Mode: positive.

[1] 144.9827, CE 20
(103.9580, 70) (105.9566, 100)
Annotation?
Ion formula probably C5H2N2NaS+. A better scan would help confirm this. Some main peaks are unassigned, so the spectrum may be mixed. Retention time: 13.3 min.

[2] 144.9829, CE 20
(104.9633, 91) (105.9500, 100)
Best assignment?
Ion formula probably C5H2N2NaS+. A better scan would help confirm this. Some main peaks are unassigned, so the spectrum may be mixed. Retention time: 13.4 min.

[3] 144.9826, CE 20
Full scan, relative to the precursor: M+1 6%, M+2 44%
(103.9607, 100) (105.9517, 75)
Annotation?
Ion formula probably C5H2N2NaS+. A better scan would help confirm this. Some main peaks are unassigned, so the spectrum may be mixed. Retention time: 13.4 min.

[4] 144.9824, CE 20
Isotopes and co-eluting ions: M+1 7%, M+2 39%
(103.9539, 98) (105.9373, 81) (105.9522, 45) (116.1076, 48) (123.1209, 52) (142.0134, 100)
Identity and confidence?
Ion formula probably C5H2N2NaS+. Some main peaks are unassigned, so the spectrum may be mixed. Retention time: 13.4 min.

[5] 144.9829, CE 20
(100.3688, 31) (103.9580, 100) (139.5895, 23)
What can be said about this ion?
Ion formula probably C5H2N2NaS+. A better scan would help confirm this. Some main peaks are unassigned, so the spectrum may be mixed. Retention time: 13.4 min.

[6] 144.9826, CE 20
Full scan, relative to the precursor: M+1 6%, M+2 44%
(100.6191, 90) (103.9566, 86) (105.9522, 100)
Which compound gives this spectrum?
Ion formula probably C5H2N2NaS+. A better scan would help confirm this. Some main peaks are unassigned, so the spectrum may be mixed. Retention time: 13.4 min.

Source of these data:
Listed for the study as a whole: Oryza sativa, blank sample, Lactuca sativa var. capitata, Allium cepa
Instrument: Waters Xevo G2 Q-Tof
This injection: cultivar: Tsurunoko; organism: Glycine max; tissue: seed
Study: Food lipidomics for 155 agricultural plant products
